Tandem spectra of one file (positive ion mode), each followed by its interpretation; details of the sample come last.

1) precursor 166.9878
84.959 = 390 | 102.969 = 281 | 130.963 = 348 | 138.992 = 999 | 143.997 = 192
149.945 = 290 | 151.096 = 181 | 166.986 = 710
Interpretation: Reads as inorganic or metal-containing ion. This scan alone may not settle the call. Confidence 0.53. Eluted at 71 s.

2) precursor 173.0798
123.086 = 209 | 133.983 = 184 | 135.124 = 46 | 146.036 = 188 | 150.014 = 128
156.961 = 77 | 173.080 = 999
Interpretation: Ion formula probably C6H14NaO4+. This ion alone may not settle the call. Eluted at 71 s.

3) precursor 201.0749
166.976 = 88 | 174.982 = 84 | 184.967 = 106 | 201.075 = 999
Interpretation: Reads as inorganic or metal-containing ion. This scan alone may not settle the call. Confidence 0.78. Eluted at 72 s.

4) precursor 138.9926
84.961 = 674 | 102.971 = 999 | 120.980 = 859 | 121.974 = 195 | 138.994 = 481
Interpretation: Probably not a sample metabolite as such: calcium adduct ion, CaCH7O5+. Confidence 0.79. Eluted at 72 s.

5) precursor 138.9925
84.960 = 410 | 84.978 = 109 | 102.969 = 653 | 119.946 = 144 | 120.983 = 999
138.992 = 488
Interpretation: Probably not a sample metabolite as such: calcium adduct ion, CaCH7O5+. Confidence 0.79. Eluted at 76 s.

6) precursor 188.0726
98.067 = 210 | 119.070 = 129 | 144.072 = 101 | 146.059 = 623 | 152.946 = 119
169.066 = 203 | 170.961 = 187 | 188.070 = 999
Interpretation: The ion is C11H10NO2+. This scan alone may not settle the call. Eluted at 77 s.

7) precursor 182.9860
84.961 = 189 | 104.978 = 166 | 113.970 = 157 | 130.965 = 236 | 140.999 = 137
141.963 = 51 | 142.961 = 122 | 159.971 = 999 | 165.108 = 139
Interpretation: Ion formula probably C9H4NaOS+. Much of the strong signal is not assigned to this ion. Eluted at 78 s.

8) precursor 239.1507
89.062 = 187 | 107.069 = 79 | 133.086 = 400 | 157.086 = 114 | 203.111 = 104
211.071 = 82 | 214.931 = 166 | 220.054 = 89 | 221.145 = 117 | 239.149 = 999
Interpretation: Tentatively pentaethylene glycol, OCCOCCOCCOCCOCCO (C10H22O6, [M+H]+). Eluted at 79 s.

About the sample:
Organism: Homo sapiens
Acquired on: maXis
Clinical group: healthy
Method: C18 reverse phase, ESI positive, maXis
Material: facial skin swab
Extract: ethanol-water 1:1
Study: Shiseido skin samples
